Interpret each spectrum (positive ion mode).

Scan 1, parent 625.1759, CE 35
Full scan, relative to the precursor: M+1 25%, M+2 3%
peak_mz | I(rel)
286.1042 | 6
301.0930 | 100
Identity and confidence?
Tentative composition C28H33O16+. A better scan would help confirm this. (p = 0.70). Elutes at 34.7 min.
Annotated peaks: 301.0930: C13H17O8+

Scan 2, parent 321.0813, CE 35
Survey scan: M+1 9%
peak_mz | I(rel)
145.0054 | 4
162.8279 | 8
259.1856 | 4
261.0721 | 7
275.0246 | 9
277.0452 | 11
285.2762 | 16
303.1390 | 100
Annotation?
Tentative composition C12H17O10+. This ion alone may not settle the call. Much of the strong signal is not assigned to this ion. Elutes at 34.9 min.

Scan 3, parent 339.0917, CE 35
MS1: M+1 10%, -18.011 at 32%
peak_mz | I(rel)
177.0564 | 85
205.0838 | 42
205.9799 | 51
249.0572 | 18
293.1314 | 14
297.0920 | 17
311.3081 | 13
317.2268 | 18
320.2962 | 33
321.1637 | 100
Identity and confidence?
Tentative composition C12H19O11+. A better scan would help confirm this. Much of the strong signal is not assigned to this ion. Elutes at 35.0 min.

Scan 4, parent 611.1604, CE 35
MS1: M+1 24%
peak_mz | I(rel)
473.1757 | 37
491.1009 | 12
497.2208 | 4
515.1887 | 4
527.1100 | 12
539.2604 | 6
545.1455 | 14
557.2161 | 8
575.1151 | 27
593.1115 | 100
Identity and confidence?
Tentative composition C27H31O16+. A better scan would help confirm this. Much of the strong signal is not assigned to this ion. Elutes at 35.6 min.

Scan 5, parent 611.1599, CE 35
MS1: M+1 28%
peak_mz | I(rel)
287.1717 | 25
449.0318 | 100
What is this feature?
The ion is C27H31O16+. A better scan would help confirm this. Elutes at 36.5 min.

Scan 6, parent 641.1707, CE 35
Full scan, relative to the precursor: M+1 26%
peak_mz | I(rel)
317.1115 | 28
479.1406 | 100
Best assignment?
The ion is C28H33O17+. A better scan would help confirm this. (p = 0.90). Elutes at 36.5 min.
Possible structures for C28H33O17 [M]+ (probability): Petunidin 3,5-O-diglucoside, COc1cc(-c2[o+]c3cc(O)cc(OC4OC(CO)C(O)C(O)C4O)c3cc2OC2OC(CO)C(O)C(O)C2O)cc(O)c1O, p=24%; COc1cc(-c2[o+]c3cc(OC4OC(CO)C(O)C(O)C4O)cc(O)c3cc2OC2OC(CO)C(O)C(O)C2O)cc(O)c1O, p=3%; none of these, p=73%
Annotated peaks: 479.1406: C19H27O14+

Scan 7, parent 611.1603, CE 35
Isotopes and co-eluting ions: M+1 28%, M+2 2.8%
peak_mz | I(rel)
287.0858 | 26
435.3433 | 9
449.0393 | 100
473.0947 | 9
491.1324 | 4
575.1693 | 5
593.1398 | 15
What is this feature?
The ion is C27H31O16+. Elutes at 36.8 min.

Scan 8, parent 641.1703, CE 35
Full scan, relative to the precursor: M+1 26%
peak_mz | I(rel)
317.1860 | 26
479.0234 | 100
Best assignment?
Tentative composition C28H33O17+. A better scan would help confirm this. Much of the strong signal is not assigned to this ion. Elutes at 36.9 min.

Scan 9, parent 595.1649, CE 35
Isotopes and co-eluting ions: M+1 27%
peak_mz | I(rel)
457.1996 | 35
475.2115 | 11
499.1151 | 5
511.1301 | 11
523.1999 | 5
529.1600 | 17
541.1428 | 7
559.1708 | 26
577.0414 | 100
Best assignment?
Tentative composition C27H31O15+. A better scan would help confirm this. Much of the strong signal is not assigned to this ion. Elutes at 37.2 min.

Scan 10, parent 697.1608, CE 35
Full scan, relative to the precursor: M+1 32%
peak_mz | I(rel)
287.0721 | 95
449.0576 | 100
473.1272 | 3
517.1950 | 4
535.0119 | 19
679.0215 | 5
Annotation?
Tentative composition C30H33O19+. A better scan would help confirm this. Elutes at 37.5 min.

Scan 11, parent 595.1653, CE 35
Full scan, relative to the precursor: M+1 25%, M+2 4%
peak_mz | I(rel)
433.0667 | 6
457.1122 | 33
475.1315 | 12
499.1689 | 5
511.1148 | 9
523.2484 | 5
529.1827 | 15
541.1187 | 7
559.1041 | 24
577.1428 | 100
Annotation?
Tentative composition C27H31O15+. Much of the strong signal is not assigned to this ion. Elutes at 37.5 min.

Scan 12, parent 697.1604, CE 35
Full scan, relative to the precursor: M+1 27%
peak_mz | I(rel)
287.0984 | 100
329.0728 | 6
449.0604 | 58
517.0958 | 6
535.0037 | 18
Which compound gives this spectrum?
[M+H]+ of C30H32O19; probably Kaempferol 3-(6''-malonylglucoside)-7-glucoside, O=C(O)CC(=O)OCC1OC(Oc2c(-c3ccc(O)cc3)oc3cc(OC4OC(CO)C(O)C(O)C4O)cc(O)c3c2=O)C(O)C(O)C1O or a near isomer. A better scan would help confirm this. (p = 0.70). Elutes at 37.9 min.
Possible structures for C30H32O19 [M+H]+ (probability): Kaempferol 3-(6''-malonylglucoside)-7-glucoside, O=C(O)CC(=O)OCC1OC(Oc2c(-c3ccc(O)cc3)oc3cc(OC4OC(CO)C(O)C(O)C4O)cc(O)c3c2=O)C(O)C(O)C1O, p=14%; none of these, p=86%
Annotated peaks: 287.0984: C9H19O10+; 329.0728: C10H17O12+; 517.0958: C24H21O13+

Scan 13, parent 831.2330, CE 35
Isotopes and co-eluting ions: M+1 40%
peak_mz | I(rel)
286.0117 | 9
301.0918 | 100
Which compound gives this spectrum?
Tentative composition C39H43O20+. A better scan would help confirm this. (p = 0.70). Elutes at 38.0 min.
Possible structures (probability): Alatanin 2, COc1cc(-c2[o+]c3cc(O)cc(O)c3cc2OC2OC(COC3OC(CO)C(O)C(O)C3O)C(OC(=O)C=Cc3cc(OC)c(O)c(OC)c3)C(O)C2O)ccc1O as [M]+, p=17%; COc1cc(-c2oc3cc(=O)cc(O)c-3cc2OC2OC(COC3OC(CO)C(O)C(O)C3O)C(OC(=O)C=Cc3cc(OC)c(O)c(OC)c3)C(O)C2O)ccc1O as [M+H]+, p=3%; none of these, p=80%
Annotated peaks: 301.0918: C13H17O8+

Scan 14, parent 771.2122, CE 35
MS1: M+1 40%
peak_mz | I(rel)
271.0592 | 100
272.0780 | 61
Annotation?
Tentative composition C37H39O18+. (p = 0.55). Elutes at 38.5 min.
Annotated peaks: 271.0592: C15H11O5+

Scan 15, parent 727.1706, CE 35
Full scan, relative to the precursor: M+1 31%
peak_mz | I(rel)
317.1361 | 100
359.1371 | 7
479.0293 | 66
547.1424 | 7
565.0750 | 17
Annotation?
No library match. Candidate ion formulas, none certain: C25H36N4O19P+ (100% of fragment height). Elutes at 38.7 min.

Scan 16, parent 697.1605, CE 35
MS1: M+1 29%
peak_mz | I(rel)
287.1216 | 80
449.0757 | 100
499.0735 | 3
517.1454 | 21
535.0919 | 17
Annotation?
Tentative composition C30H33O19+. A better scan would help confirm this. (p = 0.80). Elutes at 38.7 min.
Annotated peaks: 449.0757: C13H21O17+; 535.0919: C20H23O17+

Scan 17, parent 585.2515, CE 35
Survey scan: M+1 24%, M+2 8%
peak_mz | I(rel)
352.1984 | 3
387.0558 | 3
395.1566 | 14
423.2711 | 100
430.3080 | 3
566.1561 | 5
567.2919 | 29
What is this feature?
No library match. Candidate ion formulas, none certain: C22H42N4O12P+ (57% of fragment height); C23H46N4O7PS2+ (64% of fragment height). Elutes at 38.8 min.

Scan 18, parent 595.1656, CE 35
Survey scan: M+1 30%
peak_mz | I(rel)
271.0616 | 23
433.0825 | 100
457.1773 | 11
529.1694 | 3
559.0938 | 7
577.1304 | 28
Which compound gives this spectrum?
Tentative composition C27H31O15+. A better scan would help confirm this. Much of the strong signal is not assigned to this ion. Elutes at 39.0 min.

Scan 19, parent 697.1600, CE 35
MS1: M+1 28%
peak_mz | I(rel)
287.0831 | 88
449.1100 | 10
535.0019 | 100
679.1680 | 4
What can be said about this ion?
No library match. Candidate ion formulas, none certain: C24H34N4O18P+ (86% of fragment height). Elutes at 39.2 min.

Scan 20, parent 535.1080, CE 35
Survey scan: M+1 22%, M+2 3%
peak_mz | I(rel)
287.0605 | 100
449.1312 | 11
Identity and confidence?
Tentative composition C24H23O14+. (p = 0.66). Elutes at 39.3 min.
Possible structures (probability): O=C(O)CC(=O)OCC1OC(Oc2cc3c(O)cc(O)cc3[o+]c2-c2ccc(O)c(O)c2)C(O)C(O)C1O as [M]+, p=7%; Luteolin 7-O-(6''-malonylglucoside), O=C(O)CC(=O)OCC1OC(Oc2cc(O)c3c(=O)cc(-c4ccc(O)c(O)c4)oc3c2)C(O)C(O)C1O as [M+H]+, p=3%; none of these, p=90%
Annotated peaks: 287.0605: C8H15O11+

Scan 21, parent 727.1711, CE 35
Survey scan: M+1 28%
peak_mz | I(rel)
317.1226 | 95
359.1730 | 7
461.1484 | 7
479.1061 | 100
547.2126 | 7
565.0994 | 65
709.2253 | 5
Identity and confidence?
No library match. Candidate ion formulas, none certain: C23H41N2O20P2+ (79% of fragment height). Elutes at 39.6 min.

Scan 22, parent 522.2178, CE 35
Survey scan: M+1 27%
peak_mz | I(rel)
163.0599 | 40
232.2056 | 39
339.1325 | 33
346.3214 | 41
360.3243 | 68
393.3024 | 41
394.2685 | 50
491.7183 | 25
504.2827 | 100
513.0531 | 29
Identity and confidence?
Tentative composition C22H36NO13+. Much of the strong signal is not assigned to this ion. Elutes at 40.1 min.

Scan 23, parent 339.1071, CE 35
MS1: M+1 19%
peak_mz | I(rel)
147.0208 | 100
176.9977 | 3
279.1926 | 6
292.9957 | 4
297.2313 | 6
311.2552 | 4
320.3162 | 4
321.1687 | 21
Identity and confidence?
Tentative composition C16H19O8+. A better scan would help confirm this. Much of the strong signal is not assigned to this ion. Elutes at 41.7 min.

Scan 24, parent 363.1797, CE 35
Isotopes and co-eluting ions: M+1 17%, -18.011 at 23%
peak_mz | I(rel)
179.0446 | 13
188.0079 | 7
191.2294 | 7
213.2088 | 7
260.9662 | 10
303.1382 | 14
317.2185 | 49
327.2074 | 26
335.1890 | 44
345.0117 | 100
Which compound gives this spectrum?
Tentative composition C20H27O6+. A better scan would help confirm this. Much of the strong signal is not assigned to this ion. Elutes at 41.7 min.

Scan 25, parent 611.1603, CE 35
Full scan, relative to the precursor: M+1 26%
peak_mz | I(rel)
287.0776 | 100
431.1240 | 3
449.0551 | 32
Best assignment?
The ion is C27H31O16+. Elutes at 41.9 min.

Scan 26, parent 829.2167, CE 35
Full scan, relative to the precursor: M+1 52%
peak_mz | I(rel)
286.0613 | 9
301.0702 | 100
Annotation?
Tentative composition C39H41O20+. (p = 0.63). Elutes at 42.7 min.
Possible structures for C39H40O20 [M+H]+ (probability): COc1cc(-c2cc(=O)c3c(O)cc(OC4OC(CO)C(O)C(O)C4OC4OC(COC(C)=O)C(O)C(O)C4OC(=O)C=Cc4ccc(O)c(O)c4)cc3o2)ccc1O, p=26%; none of these, p=74%
Annotated peaks: 301.0702: C16H13O6+

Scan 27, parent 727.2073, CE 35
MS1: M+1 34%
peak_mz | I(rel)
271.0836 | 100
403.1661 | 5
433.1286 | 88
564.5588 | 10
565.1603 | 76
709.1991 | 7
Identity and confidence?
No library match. Candidate ion formulas, none certain: C24H43N2O21S+ (84% of fragment height); C37H35N4O10S+ (86% of fragment height). Elutes at 42.8 min.

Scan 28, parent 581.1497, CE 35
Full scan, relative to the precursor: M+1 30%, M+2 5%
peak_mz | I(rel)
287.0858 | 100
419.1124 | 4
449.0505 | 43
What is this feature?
Tentative composition C26H29O15+. A better scan would help confirm this. (p = 0.74). Elutes at 43.1 min.
Annotated peaks: 419.1124: C24H19O7+; 449.0505: C23H13O10+

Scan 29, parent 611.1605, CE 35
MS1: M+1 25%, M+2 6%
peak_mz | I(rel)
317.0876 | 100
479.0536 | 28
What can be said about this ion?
Tentative composition C27H31O16+. A better scan would help confirm this. (p = 0.77). Elutes at 43.2 min.
Annotated peaks: 317.0876: C13H17O9+

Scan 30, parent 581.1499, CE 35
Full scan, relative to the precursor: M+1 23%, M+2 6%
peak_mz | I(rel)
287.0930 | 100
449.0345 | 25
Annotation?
Tentative composition C26H29O15+. A better scan would help confirm this. Elutes at 44.3 min.

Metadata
Listed for the study as a whole: Petroselinum crispum, blank sample
Acquired on: LTQ-FT (Thermo Fisher Scientific)
Sample metadata: organism: Petroselinum crispum; cultivar: Paramount; tissue: shoot; treatment: greenhouse grown, 15N labeled
Title: LC-MS analysis of parsley
